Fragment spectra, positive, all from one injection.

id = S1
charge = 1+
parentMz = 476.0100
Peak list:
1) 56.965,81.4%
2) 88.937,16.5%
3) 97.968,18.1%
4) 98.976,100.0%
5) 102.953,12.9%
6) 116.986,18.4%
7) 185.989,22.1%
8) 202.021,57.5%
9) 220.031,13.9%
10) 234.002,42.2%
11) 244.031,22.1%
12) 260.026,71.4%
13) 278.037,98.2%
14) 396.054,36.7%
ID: Tentatively Glucoraphanin, C[S+]([O-])CCCCC(=NOS(=O)(=O)O)SC1OC(CO)C(O)C(O)C1O or a related isomer (C12H23NO10S3, [M+K]+). Eluted at 5.4 min.
Possible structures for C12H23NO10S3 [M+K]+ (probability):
Glucoraphanin, C[S+]([O-])CCCCC(=NOS(=O)(=O)O)SC1OC(CO)C(O)C(O)C1O (0.14)
none of these (0.86)
Peak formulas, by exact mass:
m/z 98.976 H3O4S+
m/z 220.031 C3H10NO10+
m/z 260.026 C6H14NO6S2+
m/z 278.037 C6H16NO7S2+ loss of C6H7KO3S
m/z 396.054 C12H23KNO7S2+ loss of SO3

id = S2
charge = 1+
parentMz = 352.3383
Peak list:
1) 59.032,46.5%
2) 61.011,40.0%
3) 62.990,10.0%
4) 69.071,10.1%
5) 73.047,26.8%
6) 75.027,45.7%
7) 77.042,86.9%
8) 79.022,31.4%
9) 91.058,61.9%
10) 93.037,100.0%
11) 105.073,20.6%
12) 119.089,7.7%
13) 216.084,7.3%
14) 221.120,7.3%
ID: By mass alone: 69.071 C5H9+. Eluted at 5.4 min.

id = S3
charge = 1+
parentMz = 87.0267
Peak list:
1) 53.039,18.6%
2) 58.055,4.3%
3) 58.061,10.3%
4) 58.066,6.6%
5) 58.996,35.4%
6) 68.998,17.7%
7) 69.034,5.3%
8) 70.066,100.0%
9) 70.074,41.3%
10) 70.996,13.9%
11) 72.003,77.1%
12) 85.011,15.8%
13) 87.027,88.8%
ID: Neutral losses: C2H4 to 58.996, H2S to 53.039. By mass alone: 53.039 C4H5+. Eluted at 5.5 min.

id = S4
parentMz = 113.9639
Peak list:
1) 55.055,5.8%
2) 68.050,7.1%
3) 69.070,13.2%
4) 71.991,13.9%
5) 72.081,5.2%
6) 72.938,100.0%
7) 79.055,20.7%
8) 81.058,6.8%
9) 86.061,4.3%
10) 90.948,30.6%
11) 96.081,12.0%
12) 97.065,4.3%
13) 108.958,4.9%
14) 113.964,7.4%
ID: Likely iron adduct ion: FeC2H4NO+. Eluted at 5.4 min.

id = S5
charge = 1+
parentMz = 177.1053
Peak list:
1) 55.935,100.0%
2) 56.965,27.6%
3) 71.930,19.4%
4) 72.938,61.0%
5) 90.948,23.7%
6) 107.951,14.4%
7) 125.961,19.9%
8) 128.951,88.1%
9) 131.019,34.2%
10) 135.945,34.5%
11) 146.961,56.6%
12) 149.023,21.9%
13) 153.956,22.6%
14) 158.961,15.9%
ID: Tentative composition C7H17N2OS+. This ion alone may not settle the call. Much of the strong signal is not assigned to this ion. Eluted at 5.5 min.

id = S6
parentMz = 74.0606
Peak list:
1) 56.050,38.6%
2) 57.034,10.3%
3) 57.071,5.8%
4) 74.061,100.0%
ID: Tentative composition C3H8NO+. Eluted at 5.3 min.
Possible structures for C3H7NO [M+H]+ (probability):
2-aminoprop-2-en-1-ol, C=C(N)CO (0.15)
N-Methylacetamide, CNC(C)=O (0.11)
Propanamide, CCC(N)=O (0.09)
3-aminoprop-2-en-1-ol, NC=CCO (0.08)
Aminoacetone, CC(=O)CN (0.07)
none of these (0.50)
Peak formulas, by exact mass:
m/z 56.050 C3H6N+ loss of H2O
m/z 57.034 C3H5O+ loss of NH3
m/z 74.061 C3H8NO+ precursor

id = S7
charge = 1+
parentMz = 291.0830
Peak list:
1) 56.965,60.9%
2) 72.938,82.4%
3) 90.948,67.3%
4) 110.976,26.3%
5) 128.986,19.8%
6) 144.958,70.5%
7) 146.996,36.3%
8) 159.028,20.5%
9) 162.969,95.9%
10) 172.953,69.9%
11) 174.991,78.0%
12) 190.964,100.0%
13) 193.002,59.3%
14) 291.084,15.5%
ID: Likely calcium adduct ion: CaC7H20N2O6Na+. Eluted at 5.5 min.

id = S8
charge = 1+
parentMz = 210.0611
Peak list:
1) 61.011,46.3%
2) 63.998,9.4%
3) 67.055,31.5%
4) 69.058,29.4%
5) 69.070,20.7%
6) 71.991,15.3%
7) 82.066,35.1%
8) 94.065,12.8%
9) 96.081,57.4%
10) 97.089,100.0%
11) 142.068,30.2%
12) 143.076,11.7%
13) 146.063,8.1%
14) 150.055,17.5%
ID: Tentative composition C6H12NO7+. A better scan would help confirm this. Eluted at 5.5 min.

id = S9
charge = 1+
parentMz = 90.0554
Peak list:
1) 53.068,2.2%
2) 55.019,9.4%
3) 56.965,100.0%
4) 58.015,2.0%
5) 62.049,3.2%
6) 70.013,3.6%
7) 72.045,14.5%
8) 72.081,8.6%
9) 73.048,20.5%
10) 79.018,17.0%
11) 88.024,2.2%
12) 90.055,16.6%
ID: Ion C3H8NO2+, likely [M+H]+ of C3H7NO2; structure open. Much of the strong signal is not assigned to this ion. Eluted at 5.4 min.

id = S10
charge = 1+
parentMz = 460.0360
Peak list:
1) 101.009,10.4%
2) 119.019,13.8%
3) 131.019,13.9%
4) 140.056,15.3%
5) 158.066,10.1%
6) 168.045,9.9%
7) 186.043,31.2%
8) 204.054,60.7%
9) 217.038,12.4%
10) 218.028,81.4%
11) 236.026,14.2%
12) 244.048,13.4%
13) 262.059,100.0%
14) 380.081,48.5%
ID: Likely Glucoraphanin, C[S+]([O-])CCCCC(=NOS(=O)(=O)O)SC1OC(CO)C(O)C(O)C1O or a close isomer (C12H23NO10S3, [M+Na]+). Eluted at 5.4 min.
Possible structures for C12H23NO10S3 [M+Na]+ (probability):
Glucoraphanin, C[S+]([O-])CCCCC(=NOS(=O)(=O)O)SC1OC(CO)C(O)C(O)C1O (0.26)
none of these (0.74)
Peak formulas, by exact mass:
m/z 140.056 C3H10NO5+
m/z 186.043 C4H12NO5S+
m/z 217.038 C5H13O7S+
m/z 244.048 C6H14NO7S+
m/z 262.059 C6H16NO8S+ loss of C6H7NaO2S2
m/z 380.081 C12H23NNaO7S2+ loss of SO3

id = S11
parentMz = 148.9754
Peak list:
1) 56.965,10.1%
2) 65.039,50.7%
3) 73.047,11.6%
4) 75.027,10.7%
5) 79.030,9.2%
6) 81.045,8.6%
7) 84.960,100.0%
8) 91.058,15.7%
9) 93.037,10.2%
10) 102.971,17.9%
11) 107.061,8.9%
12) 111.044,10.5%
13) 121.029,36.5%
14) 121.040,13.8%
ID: Neutral losses: CH2O2 to 102.971, CH2O2 + H2O to 84.960. Eluted at 5.3 min.

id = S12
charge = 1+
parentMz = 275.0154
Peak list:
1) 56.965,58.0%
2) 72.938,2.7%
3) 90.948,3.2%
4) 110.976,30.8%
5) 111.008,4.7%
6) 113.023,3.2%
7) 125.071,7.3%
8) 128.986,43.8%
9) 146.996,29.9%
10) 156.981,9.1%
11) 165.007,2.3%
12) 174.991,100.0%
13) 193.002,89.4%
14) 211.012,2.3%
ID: Likely calcium adduct ion: CaC4H13NO10+. Eluted at 5.5 min.

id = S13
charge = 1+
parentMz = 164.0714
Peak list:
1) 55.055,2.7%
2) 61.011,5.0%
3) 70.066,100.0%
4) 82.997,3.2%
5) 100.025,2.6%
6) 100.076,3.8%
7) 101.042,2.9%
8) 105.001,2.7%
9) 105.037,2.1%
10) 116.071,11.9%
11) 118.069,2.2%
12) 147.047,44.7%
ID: By mass alone: 70.066 C4H8N+. Possible markers: 70.066 (proline immonium). Eluted at 5.5 min.

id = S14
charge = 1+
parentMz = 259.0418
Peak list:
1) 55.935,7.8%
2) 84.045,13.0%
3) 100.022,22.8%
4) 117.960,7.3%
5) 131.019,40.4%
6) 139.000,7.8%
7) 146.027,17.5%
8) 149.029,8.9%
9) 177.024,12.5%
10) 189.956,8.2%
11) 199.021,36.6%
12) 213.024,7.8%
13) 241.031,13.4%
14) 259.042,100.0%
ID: Ion C8H12NaO8+, likely [M+Na]+ of C8H12O8; structure open. Eluted at 5.5 min.

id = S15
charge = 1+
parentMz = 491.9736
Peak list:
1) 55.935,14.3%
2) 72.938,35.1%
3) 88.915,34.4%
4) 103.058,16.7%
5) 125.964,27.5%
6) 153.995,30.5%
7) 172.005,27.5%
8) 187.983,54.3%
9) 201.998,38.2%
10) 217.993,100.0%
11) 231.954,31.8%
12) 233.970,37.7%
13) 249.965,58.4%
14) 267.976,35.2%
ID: Reads as inorganic or metal-containing ion. Eluted at 5.4 min.

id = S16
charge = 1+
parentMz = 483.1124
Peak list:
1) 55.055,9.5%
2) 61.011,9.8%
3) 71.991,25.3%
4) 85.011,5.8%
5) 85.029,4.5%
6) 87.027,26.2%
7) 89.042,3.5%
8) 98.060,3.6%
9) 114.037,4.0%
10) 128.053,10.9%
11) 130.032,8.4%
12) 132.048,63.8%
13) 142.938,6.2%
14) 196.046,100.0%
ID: Tentatively (Methylsulfinyl)hexyl glucosinolate, C[S+]([O-])CCCCCCC(=NOS(=O)(=O)O)SC1OC(CO)C(O)C(O)C1O or a related isomer (C14H27NO10S3, [M+NH4]+). Eluted at 5.4 min.
Possible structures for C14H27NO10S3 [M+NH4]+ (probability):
(Methylsulfinyl)hexyl glucosinolate, C[S+]([O-])CCCCCCC(=NOS(=O)(=O)O)SC1OC(CO)C(O)C(O)C1O (0.15)
none of these (0.85)
Peak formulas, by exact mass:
m/z 55.055 C4H7+
m/z 61.011 C2H5S+
m/z 71.991 C2H2NS+
m/z 85.011 C4H5S+
m/z 85.029 C4H5O2+
m/z 87.027 C4H7S+
m/z 114.037 C5H8NS+
m/z 128.053 C6H10NS+
m/z 130.032 C5H8NOS+
m/z 132.048 C5H10NOS+

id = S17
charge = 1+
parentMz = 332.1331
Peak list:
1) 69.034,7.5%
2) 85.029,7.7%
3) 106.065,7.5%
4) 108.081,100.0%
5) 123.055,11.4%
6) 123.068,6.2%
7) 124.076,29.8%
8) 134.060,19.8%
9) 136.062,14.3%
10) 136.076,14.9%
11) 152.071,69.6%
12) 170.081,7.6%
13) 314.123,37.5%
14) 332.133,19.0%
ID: Tentatively Pyridoxine + O-Hex, Cc1ncc(COC2OC(CO)C(O)C(O)C2O)c(CO)c1O or a related isomer (C14H21NO8, [M+H]+). Class: Pyridines and derivatives. Eluted at 5.4 min.
Possible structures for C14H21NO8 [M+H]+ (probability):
Pyridoxine + O-Hex, Cc1ncc(COC2OC(CO)C(O)C(O)C2O)c(CO)c1O (0.12)
Cc1ncc(COCC2OC(O)C(O)C(O)C2O)c(CO)c1O (0.06)
Cc1ncc(COC2(CO)OC(CO)C(O)C2O)c(CO)c1O (0.04)
none of these (0.78)
Peak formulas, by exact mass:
m/z 69.034 C4H5O+
m/z 85.029 C4H5O2+
m/z 106.065 C7H8N+
m/z 108.081 C7H10N+
m/z 124.076 C7H10NO+
m/z 134.060 C8H8NO+ loss of C6H14O7
m/z 136.062 C4H10NO4+ loss of C10H12O4
m/z 136.076 C8H10NO+ loss of C6H12O7
m/z 152.071 C8H10NO2+ loss of C6H12O6
m/z 170.081 C8H12NO3+ loss of C6H10O5
m/z 332.133 C14H22NO8+ precursor

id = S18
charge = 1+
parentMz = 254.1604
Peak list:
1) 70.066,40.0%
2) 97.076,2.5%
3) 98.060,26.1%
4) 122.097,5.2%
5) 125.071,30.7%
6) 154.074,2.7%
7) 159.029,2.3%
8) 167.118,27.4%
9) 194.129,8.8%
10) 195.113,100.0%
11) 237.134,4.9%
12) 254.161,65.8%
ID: Tentatively Verpacamide A, NC(N)=NCCCC1NC(=O)C2CCCN2C1=O or a related isomer (C11H19N5O2, [M+H]+). Class: Carboxylic acids and derivatives. Eluted at 5.5 min.
Possible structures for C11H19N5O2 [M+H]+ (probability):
Verpacamide A, NC(N)=NCCCC1NC(=O)C2CCCN2C1=O (0.39)
none of these (0.61)
Peak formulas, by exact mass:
m/z 70.066 C4H8N+ loss of C7H12N4O2
m/z 98.060 C5H8NO+ loss of C6H12N4O
m/z 122.097 C8H12N+ loss of C3H8N4O2
m/z 125.071 C6H9N2O+ loss of C5H11N3O
m/z 167.118 C9H15N2O+ loss of C2H5N3O
m/z 194.129 C10H16N3O+ loss of CH4N2O
m/z 195.113 C10H15N2O2+ loss of CH5N3
m/z 254.161 C11H20N5O2+ precursor

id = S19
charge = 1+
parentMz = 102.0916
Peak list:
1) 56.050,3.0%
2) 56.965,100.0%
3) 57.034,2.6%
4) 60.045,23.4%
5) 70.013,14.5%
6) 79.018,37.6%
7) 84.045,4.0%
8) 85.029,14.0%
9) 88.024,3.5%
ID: Tentative composition C5H12NO+. This ion alone may not settle the call. Much of the strong signal is not assigned to this ion. Eluted at 5.5 min.

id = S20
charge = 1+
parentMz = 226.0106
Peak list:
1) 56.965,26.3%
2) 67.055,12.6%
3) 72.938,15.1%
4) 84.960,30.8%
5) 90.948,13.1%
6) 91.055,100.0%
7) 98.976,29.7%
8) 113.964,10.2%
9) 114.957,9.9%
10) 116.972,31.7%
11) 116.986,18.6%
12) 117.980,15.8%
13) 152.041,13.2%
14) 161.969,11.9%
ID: Ion formula C7H9KNO5+; adduct and structure open. This ion alone may not settle the call. Much of the strong signal is not assigned to this ion. Eluted at 5.5 min.

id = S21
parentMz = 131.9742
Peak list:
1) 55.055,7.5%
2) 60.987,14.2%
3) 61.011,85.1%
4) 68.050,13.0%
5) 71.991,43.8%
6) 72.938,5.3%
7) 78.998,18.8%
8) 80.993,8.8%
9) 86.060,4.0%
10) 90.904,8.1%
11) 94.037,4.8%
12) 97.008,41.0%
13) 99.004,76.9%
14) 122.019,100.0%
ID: Unassigned. Eluted at 5.3 min.

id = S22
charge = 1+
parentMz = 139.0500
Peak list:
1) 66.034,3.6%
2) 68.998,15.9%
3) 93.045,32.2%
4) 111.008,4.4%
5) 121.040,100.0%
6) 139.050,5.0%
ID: Tentatively Urocanic acid, O=C(O)C=Cc1cnc[nH]1 or a related isomer (C6H6N2O2, [M+H]+). Eluted at 5.4 min.
Possible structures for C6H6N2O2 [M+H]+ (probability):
Urocanic acid, O=C(O)C=Cc1cnc[nH]1 (0.35)
2-(1H-pyrimidin-6-ylidene)acetic acid, O=C(O)C=C1C=CN=CN1 (0.08)
none of these (0.57)
Peak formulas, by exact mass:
m/z 68.998 C3HO2+ loss of C3H6N2
m/z 93.045 C5H5N2+ loss of CH2O2
m/z 121.040 C6H5N2O+ loss of H2O
m/z 139.050 C6H7N2O2+ precursor

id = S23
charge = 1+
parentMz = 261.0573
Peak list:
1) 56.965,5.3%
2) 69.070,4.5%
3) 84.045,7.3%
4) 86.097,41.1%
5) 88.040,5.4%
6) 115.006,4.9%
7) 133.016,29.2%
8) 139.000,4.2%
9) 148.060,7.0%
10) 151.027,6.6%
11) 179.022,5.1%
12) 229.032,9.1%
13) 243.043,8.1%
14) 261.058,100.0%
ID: Likely calcium adduct ion: CaC8H17N2O3S+. Eluted at 5.5 min.

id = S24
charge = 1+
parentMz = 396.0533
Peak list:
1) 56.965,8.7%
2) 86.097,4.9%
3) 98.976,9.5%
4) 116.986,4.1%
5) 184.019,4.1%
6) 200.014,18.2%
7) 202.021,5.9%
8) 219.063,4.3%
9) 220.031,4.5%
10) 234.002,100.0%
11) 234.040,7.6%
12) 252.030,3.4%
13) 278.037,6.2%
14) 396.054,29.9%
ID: Ion C12H23KNO7S2+, likely [M+K]+ of C12H23NO7S2; structure open. This ion alone may not settle the call. Eluted at 5.5 min.
Peak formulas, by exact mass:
m/z 86.097 C5H12N+
m/z 98.976 H3O4S+
m/z 184.019 C6H11KNOS+
m/z 200.014 C6H11KNO2S+ loss of C6H12O5S
m/z 219.063 C7H16KO5+ loss of C5H7NO2S2
m/z 234.040 C7H17KNOS2+ loss of C5H6O6
m/z 278.037 C6H16NO7S2+ loss of C6H7K
m/z 396.054 C12H23KNO7S2+ precursor

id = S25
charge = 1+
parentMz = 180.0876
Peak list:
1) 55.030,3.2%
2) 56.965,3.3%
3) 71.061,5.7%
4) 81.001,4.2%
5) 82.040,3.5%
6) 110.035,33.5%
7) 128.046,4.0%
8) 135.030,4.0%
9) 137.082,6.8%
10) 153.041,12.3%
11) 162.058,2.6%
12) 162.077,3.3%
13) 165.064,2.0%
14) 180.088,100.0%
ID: Tentatively CN(C)c1nc2nc[nH]c2c(=O)[nH]1 or a related isomer (C7H9N5O, [M+H]+). Eluted at 5.5 min.
Possible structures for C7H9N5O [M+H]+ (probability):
CN(C)c1nc2nc[nH]c2c(=O)[nH]1 (0.38)
none of these (0.62)
Peak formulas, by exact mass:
m/z 55.030 C2H3N2+ loss of C5H7N3O
m/z 71.061 C3H7N2+ loss of C4H3N3O
m/z 82.040 C3H4N3+ loss of C4H6N2O
m/z 110.035 C4H4N3O+ loss of C3H6N2
m/z 135.030 C5H3N4O+ loss of C2H7N
m/z 137.082 C6H9N4+ loss of HNCO
m/z 162.077 C7H8N5+ loss of H2O
m/z 180.088 C7H10N5O+ precursor

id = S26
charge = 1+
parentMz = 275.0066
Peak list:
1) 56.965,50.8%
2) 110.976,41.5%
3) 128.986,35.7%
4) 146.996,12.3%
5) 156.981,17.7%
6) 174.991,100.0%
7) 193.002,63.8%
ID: Reads as metal adduct ion. Eluted at 5.5 min.

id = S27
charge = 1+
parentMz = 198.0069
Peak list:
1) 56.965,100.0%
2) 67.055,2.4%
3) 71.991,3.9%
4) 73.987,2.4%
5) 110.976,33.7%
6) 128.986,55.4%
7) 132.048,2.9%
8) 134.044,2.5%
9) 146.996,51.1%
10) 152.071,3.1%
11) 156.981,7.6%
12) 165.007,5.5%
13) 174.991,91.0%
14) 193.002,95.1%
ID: Likely calcium adduct ion: CaC6H8NO4+. Eluted at 5.5 min.

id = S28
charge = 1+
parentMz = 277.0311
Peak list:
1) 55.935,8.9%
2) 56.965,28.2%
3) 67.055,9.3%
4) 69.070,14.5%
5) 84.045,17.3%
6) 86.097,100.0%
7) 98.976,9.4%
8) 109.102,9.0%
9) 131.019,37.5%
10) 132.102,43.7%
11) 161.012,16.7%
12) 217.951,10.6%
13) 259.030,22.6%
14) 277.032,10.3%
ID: By mass alone: 69.070 C5H9+, 67.055 C5H7+. Eluted at 5.5 min.

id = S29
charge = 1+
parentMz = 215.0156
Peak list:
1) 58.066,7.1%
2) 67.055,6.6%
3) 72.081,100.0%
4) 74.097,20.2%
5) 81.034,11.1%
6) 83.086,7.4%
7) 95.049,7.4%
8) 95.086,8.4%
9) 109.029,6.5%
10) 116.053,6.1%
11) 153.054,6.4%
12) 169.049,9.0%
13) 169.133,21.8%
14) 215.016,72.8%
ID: Tentative composition C6H8NaO7+. This ion alone may not settle the call. Much of the strong signal is not assigned to this ion. Eluted at 5.4 min.

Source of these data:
Organism or sample type: Arabidopsis thaliana
Acquired on: Q Exactive
Sample metadata: extract: methanol-water (1:1); setting: far-red enriched light; treatment: wounding; method: C18 reverse phase, positive ESI, Q Exactive; time: 1 h after wounding; material: leaves; genotype: sulfotransferase 2a mutant
Dataset: Athaliana WT mutant 0-6h positive mode
